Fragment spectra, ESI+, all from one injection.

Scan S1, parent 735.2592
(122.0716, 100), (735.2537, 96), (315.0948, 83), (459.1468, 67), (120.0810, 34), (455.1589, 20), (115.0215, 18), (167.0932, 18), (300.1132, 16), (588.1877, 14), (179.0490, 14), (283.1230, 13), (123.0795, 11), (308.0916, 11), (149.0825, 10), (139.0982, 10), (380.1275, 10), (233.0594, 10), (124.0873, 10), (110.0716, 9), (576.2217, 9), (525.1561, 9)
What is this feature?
Fragments with one fitting formula: 149.0825 C7H9N4+, 124.0873 C6H10N3+, 122.0716 C6H8N3+, 120.0810 C8H10N+, 110.0716 C5H8N3+. Possible markers: 120.0810 (phenylalanine immonium). Formula: undetermined. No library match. Eluted at 2.2 min.

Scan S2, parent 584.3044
(286.1429, 100) (C17H20NO3+), (189.0885, 34) (C8H9N6+), (127.0874, 21) (C6H11N2O+), (325.1032, 17) (C14H17N2O7+), (343.1649, 17) (C19H23N2O4+), (143.1188, 15), (155.0826, 13), (414.2023, 12) (C22H28N3O5+ (C3H14N4O4 lost)), (86.0605, 8) (C4H8NO+), (368.2332, 8) (C22H30N3O2+), (300.1222, 8) (C17H18NO4+), (171.0777, 7), (283.1431, 7) (C17H19N2O2+), (86.0969, 6) (C5H12N+), (147.0596, 6), (226.1209, 6), (244.1678, 5), (396.2287, 5) (C23H30N3O3+ (C2H12N4O6 lost)), (172.1095, 4), (115.0873, 4) (C5H11N2O+), (231.0456, 4) (C4H11N2O9+), (414.2488, 4)
What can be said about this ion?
Ion formula probably C25H42N7O9+. Eluted at 2.3 min.

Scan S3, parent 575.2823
(217.1334, 100) (C13H17N2O+), (331.1608, 73) (C13H23N4O6+), (428.2135, 66) (C18H30N5O7+ (C9H9NO lost)), (120.0806, 55) (C8H10N+), (245.1283, 47) (C14H17N2O2+), (226.1184, 39) (C10H16N3O3+), (575.2823, 20) (precursor), (86.0598, 15) (C4H8NO+), (98.0598, 14) (C5H8NO+), (216.0977, 12) (C8H14N3O4+), (217.0818, 10) (C8H13N2O5+), (84.0806, 10) (C5H10N+), (115.0864, 9) (C5H11N2O+), (198.1233, 8) (C9H16N3O2+), (126.0548, 8) (C6H8NO2+), (314.1344, 8) (C13H20N3O6+), (195.1126, 7) (C10H15N2O2+), (234.1082, 7) (C8H16N3O5+), (323.1712, 7) (C15H23N4O4+), (129.1019, 6) (C6H13N2O+), (407.2286, 6) (C20H31N4O5+ (C7H8N2O3 lost)), (557.2885, 5)
Annotation?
[M+H]+ of C27H38N6O8; probably NC(=O)CCC(NC(=O)C1CCCN1C(=O)C1CCCN1C(=O)C(N)Cc1ccccc1)C(=O)NC(CO)C(=O)O or a near isomer. Likely class: Polypeptides. Eluted at 2.4 min.
Structure candidates for C27H38N6O8 [M+H]+, most likely first: NC(=O)CCC(NC(=O)C1CCCN1C(=O)C1CCCN1C(=O)C(N)Cc1ccccc1)C(=O)NC(CO)C(=O)O 78%; other 22%

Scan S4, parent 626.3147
(286.1401, 100), (456.2088, 66) (C19H30N5O8+ (C8H14N2O2 lost)), (189.0870, 31) (C7H13N2O4+), (171.0765, 27) (C7H11N2O3+), (86.0600, 14) (C4H8NO+), (268.1295, 9), (127.0865, 7) (C6H11N2O+), (343.1613, 6) (C14H23N4O6+), (143.0815, 6) (C6H11N2O2+), (155.0815, 5) (C7H11N2O2+), (143.1179, 4), (381.1776, 3), (410.2402, 3), (183.0764, 2), (86.0964, 2)
Which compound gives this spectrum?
Ion formula probably C27H44N7O10+. Eluted at 2.4 min.

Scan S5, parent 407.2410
(122.0712, 100) (C6H8N3+), (116.0705, 44) (C5H10NO2+), (173.0922, 25) (C7H13N2O3+), (407.2405, 10) (precursor), (70.0651, 8) (C4H8N+), (286.1767, 8) (C13H24N3O4+ (C6H7N3 lost)), (86.0963, 4), (81.0446, 3), (110.0712, 3), (207.1607, 2), (124.0869, 2)
Which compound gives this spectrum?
Ion formula probably C19H31N6O4+. This ion alone may not settle the call. Eluted at 2.4 min.

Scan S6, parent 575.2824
(217.1338, 100) (C13H17N2O+), (331.1614, 69) (C13H23N4O6+), (428.2144, 65) (C18H30N5O7+ (C9H9NO lost)), (120.0808, 58) (C8H10N+), (245.1288, 50) (C14H17N2O2+), (226.1190, 40) (C10H16N3O3+), (575.2820, 19) (precursor), (216.0982, 12) (C8H14N3O4+), (98.0600, 11) (C5H8NO+), (217.0826, 11), (234.1088, 9) (C8H16N3O5+), (126.0550, 9) (C6H8NO2+), (314.1349, 8) (C13H20N3O6+), (198.1238, 8) (C9H16N3O2+), (86.0600, 8) (C4H8NO+), (115.0866, 8) (C5H11N2O+), (323.1717, 7) (C15H23N4O4+), (84.0807, 6) (C5H10N+), (313.1509, 6) (C13H21N4O5+), (195.1130, 5) (C10H15N2O2+), (470.2389, 5) (C24H32N5O5+ (C3H7NO3 lost)), (342.1813, 5) (C19H24N3O3+)
What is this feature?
[M+H]+ of C27H38N6O8; probably NC(=O)CCC(NC(=O)C1CCCN1C(=O)C1CCCN1C(=O)C(N)Cc1ccccc1)C(=O)NC(CO)C(=O)O or a near isomer. Likely class: Polypeptides. Eluted at 2.4 min.
Structure candidates for C27H38N6O8 [M+H]+, most likely first: NC(=O)CCC(NC(=O)C1CCCN1C(=O)C1CCCN1C(=O)C(N)Cc1ccccc1)C(=O)NC(CO)C(=O)O 78%; other 22%

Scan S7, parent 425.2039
(112.0758, 100) (C6H10NO+), (72.0808, 87) (C4H10N+), (89.1074, 29) (C4H13N2+), (154.0500, 21) (C7H8NO3+), (245.1976, 16) (C11H25N4O2+ (C8H4O5 lost)), (84.0808, 13) (C5H10N+), (129.1023, 11) (C6H13N2O+), (293.1138, 9) (C14H17N2O5+ (C5H12N2O2 lost)), (381.2138, 5) (C18H29N4O5+ (CO2 lost)), (137.0235, 4) (C7H5O3+), (353.2183, 4), (70.0652, 3), (156.0657, 3), (296.0971, 2)
Best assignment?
Ion formula probably C19H29N4O7+. This ion alone may not settle the call. Eluted at 2.5 min.

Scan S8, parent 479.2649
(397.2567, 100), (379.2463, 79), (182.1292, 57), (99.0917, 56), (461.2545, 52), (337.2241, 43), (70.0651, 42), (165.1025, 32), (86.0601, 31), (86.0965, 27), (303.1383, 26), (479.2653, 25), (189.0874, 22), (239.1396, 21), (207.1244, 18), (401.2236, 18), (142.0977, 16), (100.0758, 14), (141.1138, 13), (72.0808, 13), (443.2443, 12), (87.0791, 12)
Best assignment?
Mass differences fit H2O to 461.2545. Fragments with one fitting formula: 165.1025 C9H13N2O+, 142.0977 C6H12N3O+, 141.1138 C6H13N4+, 100.0758 C5H10NO+, 99.0917 C5H11N2+, 86.0965 C5H12N+, 86.0601 C4H8NO+, 72.0808 C4H10N+, 70.0651 C4H8N+. Possible markers: 86.0965 (leucine or isoleucine immonium), 70.0651 (proline immonium). Formula: undetermined. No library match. Eluted at 2.5 min.

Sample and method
Species: Burkholderia
Instrument: Orbitrap ID-X
Method: Orbitrap ID-X LC-MS/MS
Extract: XAD resin
Medium: M9
Project: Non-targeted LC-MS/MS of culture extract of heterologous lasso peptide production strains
